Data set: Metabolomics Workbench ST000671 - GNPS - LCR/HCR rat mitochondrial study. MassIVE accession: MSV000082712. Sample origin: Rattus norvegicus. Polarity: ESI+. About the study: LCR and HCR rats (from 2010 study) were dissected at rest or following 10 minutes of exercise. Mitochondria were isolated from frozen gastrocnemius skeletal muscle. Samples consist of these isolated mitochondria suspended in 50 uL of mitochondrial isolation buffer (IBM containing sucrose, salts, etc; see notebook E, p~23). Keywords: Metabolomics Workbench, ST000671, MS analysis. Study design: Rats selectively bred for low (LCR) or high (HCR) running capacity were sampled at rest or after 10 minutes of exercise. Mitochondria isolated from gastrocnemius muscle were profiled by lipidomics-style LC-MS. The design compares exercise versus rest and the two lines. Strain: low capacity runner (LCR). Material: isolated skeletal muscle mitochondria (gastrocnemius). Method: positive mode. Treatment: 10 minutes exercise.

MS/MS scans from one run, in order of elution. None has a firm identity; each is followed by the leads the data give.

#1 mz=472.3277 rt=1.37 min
57.072 -- 1.8, 73.030 -- 2.6, 89.060 -- 2.3, 121.065 -- 6.7 "C8H9O+", 133.086 -- 5.1, 147.080 -- 1.6, 165.090 -- 7.8 "C10H13O2+", 177.113 -- 1.9, 209.116 -- 4.3, 227.129 -- 1.2, 233.190 -- 5.2 "C16H25O+", 271.155 -- 1.1, 277.216 -- 7.2 "C18H29O2+", 315.181 -- 45.5 "C16H27O6+", 321.241 -- 1.3, 343.175 -- 3.4 "C17H27O7+", 427.306 -- 19.8 "C24H43O6+", 455.300 -- 1.8, 472.328 -- 100.0 "C25H46NO7+ (precursor)"
Likely formula C25H42O7 ([M+NH4]+, ion C25H46NO7+).
Chance of each structure for C25H42O7 [M+NH4]+: CC(C)(C)CC(C)(C)c1ccc(OCCOCCOCCOCCOCCOC=O)cc1 (in silico): 19%; CCCCCCCCOCCOCCOCCOCCOCCOc1ccc(C=O)cc1: 3%; other: 78%

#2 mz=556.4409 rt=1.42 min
89.061 -- 3.9, 102.129 -- 2.1, 133.086 -- 4.7 "C6H13O3+", 177.111 -- 2.0, 277.194 -- 0.9, 327.202 -- 2.8 "C14H31O8+", 357.062 -- 1.3, 371.227 -- 39.8 "C16H35O9+", 415.283 -- 22.0, 539.422 -- 4.7, 556.441 -- 100.0 "C28H62NO9+ (precursor)"
[M+NH4]+ of C28H58O9; a weak lead is Octaethylene glycol monododecyl ether, CCCCCCCCCCCCOCCOCCOCCOCCOCCOCCOCCOCCO or something close to it. Class: Organooxygen compounds. This scan alone may not settle the call.
Chance of each structure for C28H58O9 [M+NH4]+: Octaethylene glycol monododecyl ether, CCCCCCCCCCCCOCCOCCOCCOCCOCCOCCOCCOCCO: 60%; other: 40%

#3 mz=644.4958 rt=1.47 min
89.060 -- 2.4 "C4H9O2+", 133.085 -- 5.7 "C6H13O3+", 177.112 -- 4.1 "C8H17O4+", 221.137 -- 1.0, 265.166 -- 0.7, 371.220 -- 1.4, 415.251 -- 1.0, 459.280 -- 25.4 "C20H43O11+", 627.470 -- 4.9 "C32H67O11+", 644.494 -- 100.0 "C32H70NO11+ (precursor)"
[M+NH4]+ of C32H66O11; a weak lead is CCCCCCCCCCCCOCCOCCOCCOCCOCCOCCOCCOCCOCCOCCO or something close to it. Class: Organooxygen compounds.
Chance of each structure for C32H66O11 [M+NH4]+: CCCCCCCCCCCCOCCOCCOCCOCCOCCOCCOCCOCCOCCOCCO: 35%; CCCCCCCCCCC(C)OCCOCCOCCOCCOCCOCCOCCOCCOCCOCCO (in silico): 3%; other: 62%

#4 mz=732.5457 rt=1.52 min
89.062 -- 1.4, 133.086 -- 3.3 "C6H13O3+", 177.111 -- 2.1, 221.135 -- 0.9, 235.118 -- 0.6 "C10H19O6+", 265.167 -- 0.7, 289.083 -- 0.6, 309.193 -- 1.5 "C14H29O7+", 353.216 -- 0.6 "C16H33O8+", 397.243 -- 1.0 "C18H37O9+", 503.297 -- 0.5, 547.332 -- 13.3 "C24H51O13+", 715.373 -- 3.4, 715.520 -- 2.1 "C36H75O13+", 732.544 -- 100.0 "C36H78NO13+ (precursor)"
Likely formula C36H74O13 ([M+NH4]+, ion C36H78NO13+). Class: Organooxygen compounds.
Chance of each structure for C36H74O13 [M+NH4]+: CCCCCCCCCCCCOCCOCCOCCOCCOCCOCCOCCOCCOCCOCCOCCOCCO: 35%; CCCCCCCCCCC(C)OCCOCCOCCOCCOCCOCCOCCOCCOCCOCCOCCOCCO (in silico): 4%; other: 61%

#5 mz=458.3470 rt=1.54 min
57.073 -- 0.8, 59.052 -- 1.0, 71.089 -- 0.8, 89.060 -- 1.6, 103.076 -- 1.9 "C5H11O2+", 121.065 -- 4.8 "C8H9O+", 133.087 -- 3.6, 135.080 -- 1.1, 147.082 -- 1.4, 147.102 -- 2.5 "C7H15O3+", 165.091 -- 5.8 "C10H13O2+", 177.112 -- 1.1, 177.130 -- 0.7, 191.142 -- 1.0, 209.118 -- 3.5 "C12H17O3+", 221.152 -- 1.1, 227.127 -- 1.0, 233.190 -- 3.8 "C16H25O+", 247.208 -- 2.1, 253.142 -- 1.0, 271.155 -- 0.8, 277.217 -- 5.2, 291.233 -- 4.0, 315.180 -- 18.7 "C16H27O6+", 321.251 -- 0.9, 329.195 -- 13.7 "C17H29O6+", 363.252 -- 1.8 "C22H35O4+", 371.239 -- 3.7, 385.262 -- 7.7, 423.285 -- 0.8, 441.321 -- 36.1 "C25H45O6+", 458.349 -- 100.0 "C25H48NO6+ (precursor)"
Tentatively COCCOCCOCCOCCOCCOc1ccc(C(C)(C)CC(C)(C)C)cc1 (C25H44O6, [M+NH4]+).
Chance of each structure for C25H44O6 [M+NH4]+: COCCOCCOCCOCCOCCOc1ccc(C(C)(C)CC(C)(C)C)cc1: 56%; CCCCCCC(C)(C)c1ccc(OCCOCCOCCOCCOCCO)cc1: 4%; CCC(C)(C)CC(C)(C)c1ccc(OCCOCCOCCOCCOCCO)cc1 (in silico): 3%; other: 37%

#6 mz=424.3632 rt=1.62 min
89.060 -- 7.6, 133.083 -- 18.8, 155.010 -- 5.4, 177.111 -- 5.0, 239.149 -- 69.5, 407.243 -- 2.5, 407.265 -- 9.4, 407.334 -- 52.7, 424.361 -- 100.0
Ion formula C22H50NO6+; adduct and structure open. This scan alone may not settle the call.

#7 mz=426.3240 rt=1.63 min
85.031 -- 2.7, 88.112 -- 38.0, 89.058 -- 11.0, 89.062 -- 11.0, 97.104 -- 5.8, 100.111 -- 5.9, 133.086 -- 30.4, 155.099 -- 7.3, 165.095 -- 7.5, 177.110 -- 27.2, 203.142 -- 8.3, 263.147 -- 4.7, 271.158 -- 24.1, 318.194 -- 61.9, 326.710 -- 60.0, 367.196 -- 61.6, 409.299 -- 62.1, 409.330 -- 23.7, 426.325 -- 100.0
Losses from the precursor: NH3 to 409.299. Small ions: 133.086 C6H13O3+, 100.111 C6H14N+, 88.112 C5H14N+. Often a marker: 133.086 (polyethylene glycol unit); isomers are possible. No formula scored well. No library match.

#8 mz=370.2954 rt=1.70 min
57.073 -- 6.2, 59.052 -- 4.6, 93.069 -- 2.4, 103.075 -- 10.5 "C5H11O2+ from *CCOCCOC", 121.066 -- 14.0 "C8H9O+", 147.100 -- 3.5, 165.090 -- 16.7 "C10H13O2+", 209.118 -- 4.4, 227.133 -- 5.0, 233.191 -- 4.3, 241.144 -- 84.1 "C13H21O4+ from *c1ccc(OCCOCCOCCOC)cc1", 275.192 -- 2.8, 277.220 -- 3.4, 353.270 -- 8.6 "C21H37O4+", 370.295 -- 100.0 "C21H40NO4+ (precursor)"
Likely COCCOCCOCCOc1ccc(C(C)(C)CC(C)(C)C)cc1 (C21H36O4, [M+NH4]+).
Chance of each structure for C21H36O4 [M+NH4]+: COCCOCCOCCOc1ccc(C(C)(C)CC(C)(C)C)cc1: 75%; other: 25%

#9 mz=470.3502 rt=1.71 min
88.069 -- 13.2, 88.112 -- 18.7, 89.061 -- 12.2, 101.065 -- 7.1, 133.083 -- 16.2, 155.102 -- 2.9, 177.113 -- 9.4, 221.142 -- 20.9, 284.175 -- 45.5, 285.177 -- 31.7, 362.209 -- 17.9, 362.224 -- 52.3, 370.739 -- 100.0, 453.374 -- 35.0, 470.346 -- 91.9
Small ions: 89.061 C4H9O2+, 88.112 C5H14N+. No formula scored well. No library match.

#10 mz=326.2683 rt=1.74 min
57.075 -- 6.9, 59.051 -- 4.8, 103.077 -- 8.4, 121.065 -- 12.2 "C8H9O+", 165.091 -- 13.0 "C10H13O2+", 183.109 -- 2.0, 197.118 -- 100.0 "C11H17O3+", 308.268 -- 2.1, 309.232 -- 2.7, 309.247 -- 10.6, 326.271 -- 72.5 "C19H36NO3+ (precursor)"
Likely formula C19H32O3 ([M+NH4]+, ion C19H36NO3+).
Chance of each structure for C19H32O3 [M+NH4]+: COCCOCCOc1ccc(C(C)(C)CC(C)(C)C)cc1 (in silico): 14%; other: 86%

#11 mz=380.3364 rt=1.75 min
89.060 -- 15.3, 133.087 -- 17.1, 151.096 -- 6.8 "C6H15O4+", 195.122 -- 100.0 "C8H19O5+", 259.926 -- 6.0, 302.029 -- 9.6, 363.312 -- 88.1 "C20H43O5+", 380.335 -- 63.4 "C20H46NO5+ (precursor)"
[M+NH4]+ of C20H42O5; probably 3,6,9,12-Tetraoxatetracosan-1-ol, CCCCCCCCCCCCOCCOCCOCCOCCO or a near isomer.
Chance of each structure for C20H42O5 [M+NH4]+: 3,6,9,12-Tetraoxatetracosan-1-ol, CCCCCCCCCCCCOCCOCCOCCOCCO: 79%; 2-[2-[2-[2-(3-methylundecoxy)ethoxy]ethoxy]ethoxy]ethanol, CCCCCCCCC(C)CCOCCOCCOCCOCCO: 4%; other: 17%

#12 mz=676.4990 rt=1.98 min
89.061 -- 3.1, 121.065 -- 1.8, 133.086 -- 8.3, 147.081 -- 1.5, 165.092 -- 2.3 "C10H13O2+", 175.098 -- 1.4, 177.113 -- 7.0, 209.118 -- 1.6, 221.149 -- 5.6, 233.191 -- 1.2, 265.171 -- 3.1, 277.216 -- 1.8, 289.253 -- 4.3 "C20H33O+", 309.193 -- 1.5, 333.280 -- 13.2 "C22H37O2+", 377.305 -- 3.4, 491.285 -- 7.3 "C24H43O10+", 503.322 -- 1.0, 547.347 -- 20.3 "C28H51O10+", 603.411 -- 7.3 "C32H59O10+", 615.444 -- 1.4, 659.472 -- 49.6 "C36H67O10+", 674.342 -- 1.6, 676.498 -- 100.0 "C36H70NO10+ (precursor)"
Likely formula C36H66O10 ([M+NH4]+, ion C36H70NO10+). Class: Benzene and substituted derivatives.

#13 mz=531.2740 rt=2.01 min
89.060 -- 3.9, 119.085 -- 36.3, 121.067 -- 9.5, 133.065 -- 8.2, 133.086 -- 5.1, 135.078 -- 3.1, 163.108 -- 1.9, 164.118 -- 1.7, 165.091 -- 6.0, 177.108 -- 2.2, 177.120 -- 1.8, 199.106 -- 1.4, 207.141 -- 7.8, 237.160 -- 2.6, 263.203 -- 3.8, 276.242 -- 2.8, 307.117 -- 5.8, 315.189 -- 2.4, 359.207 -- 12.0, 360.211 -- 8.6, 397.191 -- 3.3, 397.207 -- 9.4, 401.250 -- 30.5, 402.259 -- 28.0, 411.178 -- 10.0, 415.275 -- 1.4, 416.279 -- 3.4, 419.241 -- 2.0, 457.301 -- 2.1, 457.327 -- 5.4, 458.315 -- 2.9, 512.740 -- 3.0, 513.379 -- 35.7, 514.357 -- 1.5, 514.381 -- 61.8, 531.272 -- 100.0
Best ion formula, uncertain: C33H39O6+. This ion alone may not settle the call.

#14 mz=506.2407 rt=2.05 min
117.009 -- 2.3, 147.022 -- 9.0, 175.017 -- 5.6, 241.060 -- 4.6, 321.031 -- 31.4 "C11H15O7P2+", 335.175 -- 13.5 "C12H33O6P2+", 377.092 -- 80.0 "C15H23O7P2+", 433.156 -- 74.8 "C19H31O7P2+", 489.216 -- 100.0 "C23H39O7P2+", 506.239 -- 30.0 "C23H42NO7P2+ (precursor)"
Likely formula C23H38O7P2 ([M+NH4]+, ion C23H42NO7P2+).
Chance of each structure for C23H38O7P2 [M+NH4]+: CC(C)(C)c1cc(C(C)(C)C)c(OP2OCC3(CO2)COP(=O)(O)OC3)c(C(C)(C)C)c1 (in silico): 18%; other: 82%

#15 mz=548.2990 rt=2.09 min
119.086 -- 32.5 "C9H11+", 133.064 -- 6.8 "C9H9O+", 235.147 -- 2.6, 263.128 -- 10.5 "C15H19O4+", 307.118 -- 3.9, 397.202 -- 13.7 "C24H29O5+", 411.180 -- 5.5 "C24H27O6+", 531.274 -- 100.0 "C33H39O6+", 548.302 -- 21.3 "C33H42NO6+ (precursor)"
Likely formula C33H38O6 ([M+NH4]+, ion C33H42NO6+).

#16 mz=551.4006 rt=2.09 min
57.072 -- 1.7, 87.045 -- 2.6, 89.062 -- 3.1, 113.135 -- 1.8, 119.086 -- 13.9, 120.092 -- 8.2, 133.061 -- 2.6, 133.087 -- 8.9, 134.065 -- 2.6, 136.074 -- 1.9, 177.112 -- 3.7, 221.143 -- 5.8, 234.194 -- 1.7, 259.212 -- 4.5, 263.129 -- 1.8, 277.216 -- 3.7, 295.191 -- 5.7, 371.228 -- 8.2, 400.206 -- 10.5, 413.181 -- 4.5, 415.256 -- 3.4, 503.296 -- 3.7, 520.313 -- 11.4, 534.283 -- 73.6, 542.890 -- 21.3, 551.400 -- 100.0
Small ions: 133.087 C6H13O3+, 119.086 C9H11+. No formula scored well. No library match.
